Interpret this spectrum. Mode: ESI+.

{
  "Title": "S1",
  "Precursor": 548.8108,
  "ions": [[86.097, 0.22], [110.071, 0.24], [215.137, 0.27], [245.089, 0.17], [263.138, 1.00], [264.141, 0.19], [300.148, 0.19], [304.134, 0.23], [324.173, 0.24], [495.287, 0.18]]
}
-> Low-mass fragments fit 86.097 C5H12N+. Possible markers: 86.097 (leucine or isoleucine immonium). Formula: undetermined. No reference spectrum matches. Observed at 4.0 min.

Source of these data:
Species: Mus musculus
MS platform: maXis
This injection: method: extraction ethanol-water (9:1); C18 positive ESI; health: healthy; extract: ethanol-water (9:1); genotype: specific pathogen free; sex: female
Study: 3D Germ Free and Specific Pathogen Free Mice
